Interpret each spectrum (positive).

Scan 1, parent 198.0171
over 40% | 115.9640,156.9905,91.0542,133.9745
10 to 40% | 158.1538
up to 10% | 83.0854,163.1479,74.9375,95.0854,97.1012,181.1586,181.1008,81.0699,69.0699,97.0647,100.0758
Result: No annotation. Observed at 557 s.

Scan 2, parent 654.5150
over 40% | 71.0855 [C5H11+],57.0701 [C4H9+],85.1011 [C6H13+],59.0494 [C3H7O+],73.0284 [C3H5O2+]
10 to 40% | 117.0909 [C6H13O2+],285.2787 [C18H37O2+],227.2367 [C15H31O+],89.0596,99.1167 [C7H15+]
up to 10% | 87.0441 [C4H7O2+],97.1012 [C7H13+],113.1324 [C8H17+],101.0960 [C6H13O+],169.1947 [C12H25+],311.2947 [C20H39O2+],283.2636 [C18H35O2+],103.0390 [C4H7O3+]
Result: Tentatively CCCCCCCCCCCCCCCCCCOCCOCCOCCOCCOCCOCCOCCOCC(=O)O or a related isomer (C34H68O10, [M+NH4]+). A better scan would help confirm this. (p = 0.55). Observed at 558 s.
Ranked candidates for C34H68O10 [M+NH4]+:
- CCCCCCCCCCCCCCCCCCOCCOCCOCCOCCOCCOCCOCCOCC(=O)O, p=0.55
- not listed, p=0.45

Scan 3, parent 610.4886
over 40% | 71.0855 [C5H11+],85.1011 [C6H13+],57.0701 [C4H9+],59.0494 [C3H7O+],283.2627 [C18H35O2+]
10 to 40% | 87.0440 [C4H7O2+],257.2473 [C16H33O2+],117.0908 [C6H13O2+],73.0284 [C3H5O2+],199.2055 [C13H27O+],89.0596,99.1167 [C7H15+],311.2928
up to 10% | 539.3930,255.2318 [C16H31O2+],97.1010 [C7H13+],101.0962 [C6H13O+],141.1639 [C10H21+]
Result: Tentatively CCCCCCCCCCCCCCCCCCOCCOCCOCCOCCOCCOCCOCC(=O)O or a related isomer (C32H64O9, [M+NH4]+). A better scan would help confirm this. (p = 0.68). Observed at 558 s.
Ranked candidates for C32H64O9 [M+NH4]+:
- CCCCCCCCCCCCCCCCCCOCCOCCOCCOCCOCCOCCOCC(=O)O, p=0.68
- not listed, p=0.32

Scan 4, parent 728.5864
over 40% | 89.0596,133.0858
10 to 40% | 71.0855 [C5H11+],57.0701 [C4H9+],85.1011 [C6H13+],177.1120,117.0909 [C6H13O2+],130.0861
up to 10% | 87.0440 [C4H7O2+],73.0648 [C4H9O+],97.1011 [C7H13+],59.0494 [C3H7O+],711.5637,83.0855 [C6H11+],341.3414 [C22H45O2+],728.5885 [precursor],99.1166 [C7H15+],111.1167 [C8H15+]
Result: Tentatively CCCCCCCCCCCCCCCCCCOCCOCCOCCOCCOCCOCCOCCOCCOCCOCCO or a related isomer (C38H78O11, [M+NH4]+). (p = 0.68). Observed at 558 s.
Ranked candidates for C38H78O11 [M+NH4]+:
- CCCCCCCCCCCCCCCCCCOCCOCCOCCOCCOCCOCCOCCOCCOCCOCCO, p=0.68
- not listed, p=0.32

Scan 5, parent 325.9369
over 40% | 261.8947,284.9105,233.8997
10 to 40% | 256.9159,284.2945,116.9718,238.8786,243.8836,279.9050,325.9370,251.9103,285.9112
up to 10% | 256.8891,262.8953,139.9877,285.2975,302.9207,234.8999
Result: Likely inorganic or metal-containing ion. (p = 0.80). Observed at 559 s.

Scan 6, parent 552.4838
over 40% | 57.0701 [C4H9+],71.0855 [C5H11+],59.0494 [C3H7O+],85.1011 [C6H13+]
10 to 40% | 117.0909 [C6H13O2+],285.2784 [C18H37O2+],99.1167 [C7H15+],227.2366 [C15H31O+]
up to 10% | 89.0596,313.3097,255.2679 [C17H35O+],113.1323 [C8H17+],101.0961 [C6H13O+],175.1329 [C9H19O3+],169.1948 [C12H25+],97.1011 [C7H13+],57.0337 [C3H5O+],173.1534 [C10H21O2+]
Result: C30H66NO7+; most likely C30H62O7 as [M+NH4]+. No structure assigned. Likely class: Organooxygen compounds. (p = 0.80). Observed at 560 s.
Ranked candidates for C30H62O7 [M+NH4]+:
- CCCCCCCCCCCCOCC(C)OCC(C)OCC(C)OCC(C)OCC(C)OCC(C)O, p=0.38
- CCCCCCCCCCCCCCCOCC(C)OCC(C)OCC(C)OCCOCCOCCO, p=0.05
- not listed, p=0.57

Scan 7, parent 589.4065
over 40% | 589.4062 [precursor]
10 to 40% | 333.1666 [C17H26NaO5+]
up to 10% | 71.0855 [C5H11+],307.1878 [C16H28NaO4+],57.0701 [C4H9+],89.0597,85.1013 [C6H13+],59.0494 [C3H7O+],334.1701,95.0853 [C7H11+],73.0282 [C3H5O2+],83.0853 [C6H11+],545.4170 [C32H58NaO5+ (loss of CO2)],97.1008 [C7H13+],93.0697 [C7H9+]
Result: C33H58NaO7+; most likely C33H58O7 as [M+Na]+. No structure assigned. This ion alone may not settle the call. (p = 0.77). Observed at 560 s.

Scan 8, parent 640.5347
over 40% | 89.0596,133.0859,71.0856 [C5H11+],57.0702 [C4H9+]
10 to 40% | 85.1011 [C6H13+],177.1121,283.2633 [C18H35O2+],623.5095 [C34H71O9+ (loss of NH3)],59.0494 [C3H7O+]
up to 10% | 97.1011 [C7H13+],117.0909 [C6H13O2+],130.0862,83.0855 [C6H11+],312.2976,73.0648 [C4H9O+],311.2939 [C20H39O2+],371.2269 [C16H35O9+],341.3404 [C22H45O2+]
Result: Tentatively CCCCCCCCCCCCCCCCCCOCCOCCOCCOCCOCCOCCOCCOCCO or a related isomer (C34H70O9, [M+NH4]+). (p = 0.60). Observed at 561 s.
Ranked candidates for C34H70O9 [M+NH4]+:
- CCCCCCCCCCCCCCCCCCOCCOCCOCCOCCOCCOCCOCCOCCO, p=0.60
- not listed, p=0.40

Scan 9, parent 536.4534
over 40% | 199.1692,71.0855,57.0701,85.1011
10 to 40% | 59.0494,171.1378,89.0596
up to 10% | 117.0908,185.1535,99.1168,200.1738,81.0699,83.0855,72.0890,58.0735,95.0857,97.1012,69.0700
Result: Fragments with one fitting formula: 171.1378 C10H19O2+, 117.0908 C6H13O2+, 99.1168 C7H15+, 89.0596 C4H9O2+, 85.1011 C6H13+, 71.0855 C5H11+, 59.0494 C3H7O+, 57.0701 C4H9+. Observed at 562 s.

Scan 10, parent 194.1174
over 40% | 194.1174 [precursor]
10 to 40% | 135.0440 [C8H7O2+ (loss of C3H9N)],89.0596,58.0654 [C3H8N+]
up to 10% | 153.0542,152.0818,81.0699 [C6H9+],175.1482,151.0975,136.0867,93.0700 [C7H9+],133.0859,107.0856 [C8H11+ (loss of C3H5NO2)],95.0854 [C7H11+ (loss of C4H5NO2)],85.0648 [C5H9O+],153.1134,149.0601 [C9H9O2+ (loss of C2H7N)],110.0713
Result: C11H16NO2+; most likely C11H15NO2 as [M+H]+. No structure assigned. (p = 0.90). Observed at 562 s.

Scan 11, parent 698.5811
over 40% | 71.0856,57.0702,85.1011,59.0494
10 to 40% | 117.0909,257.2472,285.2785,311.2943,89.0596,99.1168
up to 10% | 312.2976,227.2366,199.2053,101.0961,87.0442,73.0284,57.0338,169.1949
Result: Fragments with one fitting formula: 169.1949 C12H25+, 117.0909 C6H13O2+, 101.0961 C6H13O+, 99.1168 C7H15+, 89.0596 C4H9O2+, 87.0442 C4H7O2+, 85.1011 C6H13+, 73.0284 C3H5O2+, 71.0856 C5H11+, 59.0494 C3H7O+, 57.0702 C4H9+, 57.0338 C3H5O+. Observed at 562 s.

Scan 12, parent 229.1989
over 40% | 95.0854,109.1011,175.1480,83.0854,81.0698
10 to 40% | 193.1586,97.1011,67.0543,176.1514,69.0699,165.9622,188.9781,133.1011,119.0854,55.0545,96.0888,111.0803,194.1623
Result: The ion is C13H26NO2+. The selected precursor is its M+1 isotope peak. (p = 0.97). Observed at 563 s.

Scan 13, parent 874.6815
over 40% | 71.0855 [C5H11+],85.1011 [C6H13+]
10 to 40% | 89.0596 [C4H9O2+],133.0858 [C6H13O3+],313.3093 [C20H41O2+],117.0909 [C6H13O2+],255.2681 [C17H35O+],99.1168 [C7H15+],177.1120 [C8H17O4+]
up to 10% | 197.2261 [C14H29+],371.2274 [C16H35O9+],87.0440 [C4H7O2+],184.0729,97.1012 [C7H13+],113.1322 [C8H17+],111.1168 [C8H15+],874.6823 [precursor],101.0960 [C6H13O+]
Result: C45H96NO14+; most likely C45H92O14 as [M+NH4]+. No structure assigned. Likely class: Organooxygen compounds. (p = 0.80). Observed at 563 s.

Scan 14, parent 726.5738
over 40% | 71.0856 [C5H11+],57.0701 [C4H9+],171.1377 [C10H19O2+],85.1011 [C6H13+],59.0494 [C3H7O+]
10 to 40% | 185.1537 [C11H21O2+],199.1691 [C12H23O2+],89.0596,87.0439 [C4H7O2+],117.0910 [C6H13O2+],133.0858,726.5643 [precursor]
up to 10% | 95.0855 [C7H11+],109.1012 [C8H13+],157.1221 [C9H17O2+],81.0698 [C6H9+],229.2164 [C14H29O2+],143.1064 [C8H15O2+]
Result: C38H80NO11+; most likely C38H76O11 as [M+NH4]+. No structure assigned. A better scan would help confirm this. (p = 0.71). Observed at 564 s.
Ranked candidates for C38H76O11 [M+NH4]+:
- CCCCCCCCC=CCCCCCCCCOCCOCCOCCOCCOCCOCCOCCOCCOCCOCCO, p=0.10
- CCCCCCCCCCCCCCCCCCOCCOCCOCCOC=COCCOCCOCCOCCOCCOCCO, p=0.04
- CCCCCCCCCCCCOCCOCCOCCOCCOCCOCCOCCOCCOCCOC(=O)CCCCCCC, p=0.03
- not listed, p=0.83

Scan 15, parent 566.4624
over 40% | 71.0856 [C5H11+],57.0702 [C4H9+],85.1011 [C6H13+]
10 to 40% | 73.0284 [C3H5O2+],59.0494 [C3H7O+],117.0911 [C6H13O2+],99.1168 [C7H15+],285.2787 [C18H37O2+],227.2368 [C15H31O+]
up to 10% | 113.1322 [C8H17+],97.1013 [C7H13+],255.2682 [C17H35O+],83.0854 [C6H11+],169.1949 [C12H25+],566.4601 [precursor],89.0598,101.0961 [C6H13O+],111.1166 [C8H15+]
Result: C30H64NO8+; most likely C30H60O8 as [M+NH4]+. No structure assigned. This ion alone may not settle the call. (p = 0.82). Observed at 564 s.

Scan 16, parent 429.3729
over 40% | 429.3717 [precursor]
10 to 40% | 411.3617 [C29H47O+ (loss of H2O)],81.0698 [C6H9+],95.0855 [C7H11+]
up to 10% | 175.1116 [C12H15O+],393.3514 [C29H45+ (loss of 2 H2O)],69.0699 [C5H9+],71.0856 [C5H11+],109.1011 [C8H13+],159.1166 [C12H15+],57.0702 [C4H9+],85.1011 [C6H13+],157.1010 [C12H13+],97.1011 [C7H13+],107.0854 [C8H11+],135.1166 [C10H15+],83.0854 [C6H11+],145.1012 [C11H13+]
Result: Tentatively CCC(CCC(C)C1CCC2C3C(=O)C=C4CC(O)CCC4(C)C3CCC12C)C(C)C or a related isomer (C29H48O2, [M+H]+). (p = 0.50). Observed at 565 s.
Ranked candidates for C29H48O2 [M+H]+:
- CCC(CCC(C)C1CCC2C3C(=O)C=C4CC(O)CCC4(C)C3CCC12C)C(C)C, p=0.12
- 6alpha-hydroxystigmast-4-en-3-one, CCC(CCC(C)C1CCC2C3CC(O)C4=CC(=O)CCC4(C)C3CCC12C)C(C)C, p=0.10
- CCC(CCC(C)C1CCC2C3C(C=O)=C4CC(O)CCC4(C)C3CCC12C)C(C)C, p=0.05
- not listed, p=0.73

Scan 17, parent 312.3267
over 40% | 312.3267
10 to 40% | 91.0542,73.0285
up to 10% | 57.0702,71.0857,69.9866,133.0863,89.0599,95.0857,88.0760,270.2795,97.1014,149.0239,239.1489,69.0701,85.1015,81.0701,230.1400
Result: The ion is C20H42NO+. Observed at 566 s.

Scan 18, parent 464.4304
over 40% | 71.0855 [C5H11+],57.0701 [C4H9+],85.1011 [C6H13+],59.0494 [C3H7O+],89.0596
10 to 40% | 447.4043 [C26H55O5+ (loss of NH3)],117.0909 [C6H13O2+],133.0858,195.1226 [C8H19O5+],99.1168 [C7H15+],255.2680 [C17H35O+],313.3094
up to 10% | 448.4066,97.1011 [C7H13+],113.1322 [C8H17+],83.0855 [C6H11+],423.3222,197.2261 [C14H29+]
Result: Tentatively 2-[2-[2-(2-octadecoxyethoxy)ethoxy]ethoxy]ethanol, CCCCCCCCCCCCCCCCCCOCCOCCOCCOCCO or a related isomer (C26H54O5, [M+NH4]+). (p = 0.52). Observed at 568 s.
Ranked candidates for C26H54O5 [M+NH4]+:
- 2-[2-[2-(2-octadecoxyethoxy)ethoxy]ethoxy]ethanol, CCCCCCCCCCCCCCCCCCOCCOCCOCCOCCO, p=0.42
- not listed, p=0.58

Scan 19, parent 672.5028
over 40% | 227.1276 [C12H19O4+],399.2375 [C21H35O7+],189.1120 [C9H17O4+],109.1011 [C8H13+],125.0960 [C8H13O+],467.3727 [C28H51O5+]
10 to 40% | 381.2266,637.4662 [C37H65O8+ (loss of H2O + NH3)],483.3671 [C28H51O6+],97.1012 [C7H13+],67.0543 [C5H7+],71.0855 [C5H11+],59.0494 [C3H7O+],417.2244,57.0702 [C4H9+],95.0855 [C7H11+],173.1171 [C9H17O3+],85.1011 [C6H13+]
Result: Ion formula probably C37H70NO9+. Observed at 568 s.

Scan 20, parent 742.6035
over 40% | 71.0855 [C5H11+],57.0702 [C4H9+],85.1011 [C6H13+],59.0494 [C3H7O+]
10 to 40% | 89.0596,133.0859,313.3096 [C20H41O2+],255.2680 [C17H35O+],117.0910 [C6H13O2+],99.1168 [C7H15+]
up to 10% | 197.2264 [C14H29+],97.1012 [C7H13+],83.0855 [C6H11+],87.0440 [C4H7O2+],239.1490 [C10H23O6+],113.1324 [C8H17+],127.1479 [C9H19+],101.0961 [C6H13O+]
Result: C39H84NO11+; most likely C39H80O11 as [M+NH4]+. No structure assigned. (p = 0.84). Observed at 569 s.
Ranked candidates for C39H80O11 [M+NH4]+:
- CCCCCCCCCCCCOCCOCCOCCOCCOCCOCCOCCOCCOCCOCCOCCCCCCC, p=0.05
- CCCCCCCCCCCCOCCOCCOCCOCC(C)OCC(C)OCC(C)OCC(C)OCC(C)OCC(C)OCC(C)O (in silico), p=0.05
- CCCCCCCCCCCCOCC(C)OCC(C)OCC(C)OCC(C)OCC(C)OCC(C)OCC(C)OCCOCCOCCO (in silico), p=0.03
- not listed, p=0.87

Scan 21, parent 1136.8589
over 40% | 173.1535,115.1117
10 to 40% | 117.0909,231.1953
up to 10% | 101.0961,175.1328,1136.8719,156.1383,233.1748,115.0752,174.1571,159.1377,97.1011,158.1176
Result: Fragments with one fitting formula: 173.1535 C10H21O2+, 156.1383 C9H18NO+, 117.0909 C6H13O2+, 115.1117 C7H15O+, 101.0961 C6H13O+. Observed at 569 s.

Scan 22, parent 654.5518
over 40% | 71.0856 [C5H11+],57.0702 [C4H9+],85.1011 [C6H13+],59.0494 [C3H7O+]
10 to 40% | 117.0910 [C6H13O2+],313.3097 [C20H41O2+],255.2677 [C17H35O+],133.0858,89.0596
up to 10% | 99.1168 [C7H15+],285.2789 [C18H37O2+],97.1012 [C7H13+],101.0961 [C6H13O+],113.1326 [C8H17+],227.2365 [C15H31O+],83.0854 [C6H11+],197.2267 [C14H29+],103.0753 [C5H11O2+]
Result: Tentatively CCCCCCCCCCCCCCOCC(C)OCC(C)OCC(C)OCC(C)OCC(C)OCCOCCOCCO or a related isomer (C35H72O9, [M+NH4]+). (p = 0.51). Observed at 570 s.
Ranked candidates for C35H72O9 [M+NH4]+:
- CCCCCCCCCCCCCCOCC(C)OCC(C)OCC(C)OCC(C)OCC(C)OCCOCCOCCO, p=0.33
- CCCCCCCCCCCCCCCOCC(C)OCC(C)OCC(C)OCC(C)OCCOCCOCCOCCO, p=0.10
- CCCCCCCCCCCCCOCC(C)OCC(C)OCC(C)OCC(C)OCC(C)OCC(C)OCCOCCO, p=0.07
- not listed, p=0.50

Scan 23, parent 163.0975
over 40% | 163.0976 [precursor],105.0335,122.0712 [C6H8N3+ (loss of C2H3N)]
10 to 40% | 123.0793 [C6H9N3+•],81.0447 [C4H5N2+ (loss of C4H6N2)],82.0525,140.0818,54.0342 [C3H4N+]
up to 10% | 136.0869 [C7H10N3+ (loss of HCN)],123.0555,121.0637,131.0490,106.0366,95.0603 [C5H7N2+ (loss of C3H4N2)],135.1046
Result: The ion is C8H11N4+. (p = 0.97). Observed at 572 s.

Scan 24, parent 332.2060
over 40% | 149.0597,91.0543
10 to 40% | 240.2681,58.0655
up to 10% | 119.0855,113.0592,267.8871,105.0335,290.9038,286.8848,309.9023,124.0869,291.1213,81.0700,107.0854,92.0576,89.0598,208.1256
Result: Fragments with one fitting formula: 119.0855 C9H11+, 113.0592 C6H9O2+, 91.0543 C7H7+, 58.0655 C3H8N+. Observed at 572 s.

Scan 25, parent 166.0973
over 40% | 124.0869 [C6H10N3+ (loss of C2H2O)]
10 to 40% | 166.0972 [precursor],125.0821,83.0603 [C4H7N2+ (loss of C4H5NO)]
up to 10% | 125.0904,148.0867 [C8H10N3+ (loss of H2O)],125.0711 [C6H9N2O+ (loss of C2H3N)],142.9669,84.0444,59.0606,107.0603
Result: C8H12N3O+; most likely C8H11N3O as [M+H]+. No structure assigned. (p = 0.90). Observed at 572 s.
Ranked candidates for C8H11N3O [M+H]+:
- N-(2,5-dimethylpyrimidin-4-yl)acetamide, CC(=O)Nc1nc(C)ncc1C (in silico), p=0.09
- CC(=O)Nc1cnc(C)nc1C (in silico), p=0.04
- CC(=O)Nc1nc(C)cnc1C (in silico), p=0.04
- not listed, p=0.83

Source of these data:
Source given for the study: built environment
Instrument: Q Exactive
Method: C18 positive ESI Q Exactive Plus
Surface location: building_door_handle
Extract: 50% ethanol
Material: metal surface swab
Setting: office building
Study: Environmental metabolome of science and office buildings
